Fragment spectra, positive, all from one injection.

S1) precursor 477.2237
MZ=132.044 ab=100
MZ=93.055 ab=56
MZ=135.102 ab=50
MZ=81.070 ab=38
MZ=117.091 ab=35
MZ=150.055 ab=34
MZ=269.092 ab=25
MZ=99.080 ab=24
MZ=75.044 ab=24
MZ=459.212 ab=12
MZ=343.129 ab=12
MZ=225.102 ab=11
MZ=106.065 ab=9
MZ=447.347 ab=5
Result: Low-mass fragments fit 135.102 C6H15O3+, 117.091 C6H13O2+, 106.065 C7H8N+, 99.080 C6H11O+, 93.055 C3H9O3+, 81.070 C6H9+, 75.044 C3H7O2+. RT 6.6 min.

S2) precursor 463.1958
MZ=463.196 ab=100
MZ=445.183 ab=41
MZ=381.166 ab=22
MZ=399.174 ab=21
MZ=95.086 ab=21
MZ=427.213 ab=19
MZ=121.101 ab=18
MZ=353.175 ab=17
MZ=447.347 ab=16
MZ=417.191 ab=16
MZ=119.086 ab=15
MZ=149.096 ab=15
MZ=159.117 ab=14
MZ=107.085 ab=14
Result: Low-mass fragments fit 159.117 C12H15+, 149.096 C10H13O+, 121.101 C9H13+, 119.086 C9H11+, 107.085 C8H11+, 95.086 C7H11+. RT 6.4 min.

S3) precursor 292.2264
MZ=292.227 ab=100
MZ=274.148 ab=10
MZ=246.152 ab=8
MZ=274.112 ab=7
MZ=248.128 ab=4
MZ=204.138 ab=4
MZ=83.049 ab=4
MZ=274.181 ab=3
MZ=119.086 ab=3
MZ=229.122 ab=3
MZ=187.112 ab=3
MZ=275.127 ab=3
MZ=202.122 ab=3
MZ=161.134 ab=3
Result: Low-mass fragments fit 119.086 C9H11+, 83.049 C5H7O+. RT 6.4 min.

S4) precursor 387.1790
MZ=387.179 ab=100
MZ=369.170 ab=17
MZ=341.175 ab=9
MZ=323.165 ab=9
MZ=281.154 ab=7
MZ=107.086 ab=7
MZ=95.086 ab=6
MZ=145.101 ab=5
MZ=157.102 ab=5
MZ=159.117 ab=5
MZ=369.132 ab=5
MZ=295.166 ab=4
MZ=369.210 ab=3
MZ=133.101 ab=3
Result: Low-mass fragments fit 159.117 C12H15+, 145.101 C11H13+, 133.101 C10H13+, 107.086 C8H11+, 95.086 C7H11+. RT 6.5 min.

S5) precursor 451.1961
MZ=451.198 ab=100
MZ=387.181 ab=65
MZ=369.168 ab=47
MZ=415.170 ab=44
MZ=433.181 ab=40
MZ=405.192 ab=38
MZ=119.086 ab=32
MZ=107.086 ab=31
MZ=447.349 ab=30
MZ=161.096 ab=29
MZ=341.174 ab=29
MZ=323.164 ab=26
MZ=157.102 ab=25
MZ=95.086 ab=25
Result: Low-mass fragments fit 119.086 C9H11+, 107.086 C8H11+, 95.086 C7H11+. RT 6.4 min.

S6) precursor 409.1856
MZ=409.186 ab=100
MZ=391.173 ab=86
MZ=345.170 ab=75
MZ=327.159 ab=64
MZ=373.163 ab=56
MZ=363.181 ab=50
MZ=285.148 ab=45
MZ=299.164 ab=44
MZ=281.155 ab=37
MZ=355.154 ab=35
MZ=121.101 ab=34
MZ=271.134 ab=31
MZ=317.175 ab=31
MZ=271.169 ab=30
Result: Low-mass fragments fit 121.101 C9H13+. RT 6.5 min.

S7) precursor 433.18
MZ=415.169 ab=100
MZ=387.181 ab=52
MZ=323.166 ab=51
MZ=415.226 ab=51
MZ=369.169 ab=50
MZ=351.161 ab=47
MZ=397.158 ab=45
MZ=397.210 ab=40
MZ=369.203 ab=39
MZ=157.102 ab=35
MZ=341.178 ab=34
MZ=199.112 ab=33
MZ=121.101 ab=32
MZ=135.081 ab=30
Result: Low-mass fragments fit 135.081 C9H11O+, 121.101 C9H13+. RT 6.4 min.

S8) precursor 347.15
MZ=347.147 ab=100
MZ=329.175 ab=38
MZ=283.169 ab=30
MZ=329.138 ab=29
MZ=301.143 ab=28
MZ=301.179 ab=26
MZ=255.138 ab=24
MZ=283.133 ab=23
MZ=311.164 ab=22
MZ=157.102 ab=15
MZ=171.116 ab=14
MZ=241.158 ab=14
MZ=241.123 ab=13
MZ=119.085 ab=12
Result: Low-mass fragments fit 171.116 C13H15+, 119.085 C9H11+. RT 6.4 min.

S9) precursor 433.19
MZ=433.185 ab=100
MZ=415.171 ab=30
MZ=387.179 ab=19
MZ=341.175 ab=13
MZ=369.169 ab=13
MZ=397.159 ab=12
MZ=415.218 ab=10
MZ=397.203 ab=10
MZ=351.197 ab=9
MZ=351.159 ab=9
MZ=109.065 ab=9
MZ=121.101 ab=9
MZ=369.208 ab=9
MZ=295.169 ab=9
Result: Low-mass fragments fit 121.101 C9H13+, 109.065 C7H9O+. RT 6.5 min.

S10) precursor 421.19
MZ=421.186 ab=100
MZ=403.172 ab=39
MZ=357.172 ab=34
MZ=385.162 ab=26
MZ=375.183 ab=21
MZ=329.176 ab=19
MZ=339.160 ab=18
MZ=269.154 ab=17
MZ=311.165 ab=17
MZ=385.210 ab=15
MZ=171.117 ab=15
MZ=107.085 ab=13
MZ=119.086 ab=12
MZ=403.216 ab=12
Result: Low-mass fragments fit 171.117 C13H15+, 119.086 C9H11+, 107.085 C8H11+. RT 6.5 min.

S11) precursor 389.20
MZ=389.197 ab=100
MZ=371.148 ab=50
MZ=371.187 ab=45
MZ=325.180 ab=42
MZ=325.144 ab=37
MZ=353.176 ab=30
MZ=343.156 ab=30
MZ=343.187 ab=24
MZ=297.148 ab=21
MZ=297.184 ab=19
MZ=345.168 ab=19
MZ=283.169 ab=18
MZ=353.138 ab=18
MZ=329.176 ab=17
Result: Reads as metal adduct ion. RT 6.4 min.

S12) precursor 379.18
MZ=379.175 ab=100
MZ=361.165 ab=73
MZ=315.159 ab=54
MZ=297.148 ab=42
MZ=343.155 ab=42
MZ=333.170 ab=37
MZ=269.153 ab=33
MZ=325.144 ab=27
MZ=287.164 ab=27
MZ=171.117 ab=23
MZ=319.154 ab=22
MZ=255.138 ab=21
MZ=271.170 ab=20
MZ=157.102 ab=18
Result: Likely calcium adduct ion: CaC16H34NO4Cl+. RT 6.5 min.

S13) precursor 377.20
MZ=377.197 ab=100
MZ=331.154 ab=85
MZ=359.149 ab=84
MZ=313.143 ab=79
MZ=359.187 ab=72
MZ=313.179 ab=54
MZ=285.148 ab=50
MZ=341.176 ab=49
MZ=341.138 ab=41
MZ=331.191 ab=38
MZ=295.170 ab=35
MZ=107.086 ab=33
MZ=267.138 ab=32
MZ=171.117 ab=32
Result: Likely calcium adduct ion: CaC17H36NO3Cl+. RT 6.5 min.

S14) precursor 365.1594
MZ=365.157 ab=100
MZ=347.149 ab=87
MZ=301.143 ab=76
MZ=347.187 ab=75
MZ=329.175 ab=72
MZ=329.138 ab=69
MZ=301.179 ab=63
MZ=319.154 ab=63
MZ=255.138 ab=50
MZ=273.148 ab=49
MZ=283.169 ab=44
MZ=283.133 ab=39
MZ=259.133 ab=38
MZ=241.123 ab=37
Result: Unknown. RT 6.4 min.

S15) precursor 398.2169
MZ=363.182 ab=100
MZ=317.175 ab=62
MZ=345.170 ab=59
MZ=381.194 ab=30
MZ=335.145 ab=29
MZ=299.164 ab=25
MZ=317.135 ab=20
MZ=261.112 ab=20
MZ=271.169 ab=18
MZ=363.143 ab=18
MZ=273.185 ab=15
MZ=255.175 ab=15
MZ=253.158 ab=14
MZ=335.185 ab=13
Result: Not annotated. RT 6.5 min.

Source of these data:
Source given for the study: environmental samples
MS platform: Q Exactive
Study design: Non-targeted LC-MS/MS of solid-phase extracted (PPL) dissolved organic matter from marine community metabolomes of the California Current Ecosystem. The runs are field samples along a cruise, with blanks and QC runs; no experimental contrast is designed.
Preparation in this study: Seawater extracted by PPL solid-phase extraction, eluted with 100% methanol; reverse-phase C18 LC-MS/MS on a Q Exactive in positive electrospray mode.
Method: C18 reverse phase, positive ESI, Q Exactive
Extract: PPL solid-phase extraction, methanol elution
Material: seawater dissolved organic matter
Latitude and longitude as deposited: 34.85 N, 121.44 W
Data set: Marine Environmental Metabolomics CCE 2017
